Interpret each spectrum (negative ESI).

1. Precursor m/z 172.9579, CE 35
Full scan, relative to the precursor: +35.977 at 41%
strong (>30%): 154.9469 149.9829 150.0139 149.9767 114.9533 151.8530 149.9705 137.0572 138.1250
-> Reads as inorganic or metal-containing ion. (p = 0.65). RT 691 s.

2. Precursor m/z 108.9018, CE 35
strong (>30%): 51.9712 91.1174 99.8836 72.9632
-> Reads as inorganic or metal-containing ion. (p = 0.65). RT 1328 s.

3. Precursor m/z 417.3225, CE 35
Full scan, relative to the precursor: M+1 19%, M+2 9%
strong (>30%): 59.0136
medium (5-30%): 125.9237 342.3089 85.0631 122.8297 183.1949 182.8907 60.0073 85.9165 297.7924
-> Ion formula probably C23H45O6-. Some main peaks are unassigned, so the spectrum may be mixed. RT 884 s.

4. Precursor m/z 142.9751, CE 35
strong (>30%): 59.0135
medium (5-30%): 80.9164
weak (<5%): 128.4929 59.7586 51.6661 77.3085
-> Ion formula probably C2H4ClO5-. Another ion of the same compound would help confirm this. (p = 0.54) The spectrum may be mixed. RT 608 s.

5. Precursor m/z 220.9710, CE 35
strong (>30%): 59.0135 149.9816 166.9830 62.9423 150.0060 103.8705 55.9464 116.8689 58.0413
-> Reads as inorganic or metal-containing ion. (p = 0.65). RT 852 s.

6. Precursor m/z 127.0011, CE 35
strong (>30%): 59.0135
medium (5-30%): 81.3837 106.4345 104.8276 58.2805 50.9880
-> Ion formula probably C3H2F3O2-. A better scan would help confirm this. Some main peaks are unassigned, so the spectrum may be mixed. RT 1258 s.

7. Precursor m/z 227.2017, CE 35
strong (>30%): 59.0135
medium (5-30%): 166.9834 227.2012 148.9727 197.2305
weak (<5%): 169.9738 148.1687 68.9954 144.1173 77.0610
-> Likely formula C14H28O2 ([M-H]-, ion C14H27O2-). A better scan would help confirm this. (p = 0.76) The spectrum may be mixed. RT 1105 s.
Structure candidates for C14H28O2 [M-H]-, most likely first: Dodecyl acetate, CCCCCCCCCCCCOC(C)=O 0.22 | other 0.78

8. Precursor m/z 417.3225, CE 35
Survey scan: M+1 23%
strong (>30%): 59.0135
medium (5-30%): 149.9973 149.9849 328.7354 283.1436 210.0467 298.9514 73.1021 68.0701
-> Ion formula probably C23H45O6-. A better scan would help confirm this. (p = 0.88). RT 788 s.

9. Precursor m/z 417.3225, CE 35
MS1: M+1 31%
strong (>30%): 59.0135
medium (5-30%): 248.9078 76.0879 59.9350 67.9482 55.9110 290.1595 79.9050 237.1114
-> Ion formula probably C23H45O6-. (p = 0.65). RT 813 s.

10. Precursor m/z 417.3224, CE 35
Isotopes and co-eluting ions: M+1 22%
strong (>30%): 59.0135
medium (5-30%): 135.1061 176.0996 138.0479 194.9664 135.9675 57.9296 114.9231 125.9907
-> Ion formula probably C23H45O6-. (p = 0.66). RT 680 s.

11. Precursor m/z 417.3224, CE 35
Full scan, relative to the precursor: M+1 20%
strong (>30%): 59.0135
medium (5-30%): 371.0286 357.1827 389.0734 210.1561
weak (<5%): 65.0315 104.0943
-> Ion formula probably C23H45O6-. (p = 0.78). RT 504 s.

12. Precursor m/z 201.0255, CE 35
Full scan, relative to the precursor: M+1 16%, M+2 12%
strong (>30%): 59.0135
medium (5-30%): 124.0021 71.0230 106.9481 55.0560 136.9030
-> Candidate ion formulas, none certain: C5H13O4S2-, score 0.11. RT 1005 s.

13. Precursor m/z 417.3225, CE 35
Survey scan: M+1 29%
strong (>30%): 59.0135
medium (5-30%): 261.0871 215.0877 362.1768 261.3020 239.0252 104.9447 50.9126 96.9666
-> Ion formula probably C23H45O6-. (p = 0.63). RT 637 s.

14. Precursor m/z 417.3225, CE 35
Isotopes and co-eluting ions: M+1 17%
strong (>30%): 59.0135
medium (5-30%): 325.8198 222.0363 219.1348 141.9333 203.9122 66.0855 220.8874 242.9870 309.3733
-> Ion formula probably C23H45O6-. (p = 0.55). RT 552 s.

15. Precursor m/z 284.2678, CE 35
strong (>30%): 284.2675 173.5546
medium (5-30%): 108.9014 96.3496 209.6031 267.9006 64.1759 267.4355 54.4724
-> Ion formula probably C18H35O2-. The selected precursor is its M+1 isotope peak. RT 785 s.

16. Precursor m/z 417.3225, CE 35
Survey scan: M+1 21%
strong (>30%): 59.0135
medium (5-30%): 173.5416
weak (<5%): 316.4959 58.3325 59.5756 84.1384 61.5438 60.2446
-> The ion is C23H45O6-. A better scan would help confirm this. (p = 0.95). RT 493 s.

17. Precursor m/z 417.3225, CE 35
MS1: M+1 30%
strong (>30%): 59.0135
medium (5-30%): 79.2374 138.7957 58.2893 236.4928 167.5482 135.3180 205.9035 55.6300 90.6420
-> The ion is C23H45O6-. (p = 0.93). RT 610 s.

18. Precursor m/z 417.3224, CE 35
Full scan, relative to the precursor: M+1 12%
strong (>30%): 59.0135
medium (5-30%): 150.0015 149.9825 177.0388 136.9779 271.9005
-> Candidate ion formulas, none certain: C23H45O6-, score 0.26. RT 971 s.

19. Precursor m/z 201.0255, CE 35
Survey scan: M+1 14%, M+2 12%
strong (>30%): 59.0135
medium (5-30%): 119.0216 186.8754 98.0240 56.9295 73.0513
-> Not annotated. RT 605 s.

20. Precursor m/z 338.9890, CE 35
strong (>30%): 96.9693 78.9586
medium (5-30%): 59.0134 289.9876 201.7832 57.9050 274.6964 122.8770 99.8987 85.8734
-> Likely formula C6H14O12P2 ([M-H]-, ion C6H13O12P2-). Class: Organooxygen compounds. A better scan would help confirm this. (p = 0.90). RT 506 s.
Structure candidates for C6H14O12P2 [M-H]-, most likely first: 1,6-di-O-phosphono-fructose, O=C(COP(=O)(O)O)C(O)C(O)C(O)COP(=O)(O)O 0.16 | Fructose 2,6-bisphosphate, O=P(O)(O)OCC1OC(CO)(OP(=O)(O)O)C(O)C1O 0.09 | Fosfructose, O=P(O)(O)OCC1OC(O)(COP(=O)(O)O)C(O)C1O 0.08 | Glucose-1,6-diphosphate, O=P(O)(O)OCC1OC(OP(=O)(O)O)C(O)C(O)C1O 0.08 | O=C(C(CO)OP(=O)(O)O)C(O)C(O)COP(=O)(O)O 0.05 | other 0.54

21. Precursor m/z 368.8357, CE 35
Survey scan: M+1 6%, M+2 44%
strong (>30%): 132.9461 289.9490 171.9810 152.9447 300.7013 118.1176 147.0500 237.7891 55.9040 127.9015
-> Reads as inorganic or metal-containing ion. (p = 0.65). RT 1216 s.

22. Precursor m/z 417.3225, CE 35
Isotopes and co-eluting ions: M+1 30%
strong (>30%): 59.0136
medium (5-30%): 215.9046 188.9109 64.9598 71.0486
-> Ion formula probably C23H45O6-. (p = 0.85). RT 1276 s.

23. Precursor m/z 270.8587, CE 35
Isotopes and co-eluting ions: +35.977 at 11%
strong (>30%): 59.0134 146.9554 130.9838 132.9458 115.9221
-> Reads as inorganic or metal-containing ion. (p = 0.65). RT 754 s.

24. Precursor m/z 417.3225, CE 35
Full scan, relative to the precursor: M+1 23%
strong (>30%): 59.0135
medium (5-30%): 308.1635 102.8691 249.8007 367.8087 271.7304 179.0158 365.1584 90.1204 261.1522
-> Ion formula probably C23H45O6-. (p = 0.65). RT 728 s.

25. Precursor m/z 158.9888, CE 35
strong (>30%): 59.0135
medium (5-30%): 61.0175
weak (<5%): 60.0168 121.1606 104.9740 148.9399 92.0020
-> Candidate ion formulas, none certain: C3H8ClO3S-, score 0.10. RT 1126 s.

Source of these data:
Species: Vibrio cholerae
Instrument: Thermo Fusion Orbitrap
Sample metadata: strain: N16961 background; method: hilic neg; material: bacterial cells
Dataset: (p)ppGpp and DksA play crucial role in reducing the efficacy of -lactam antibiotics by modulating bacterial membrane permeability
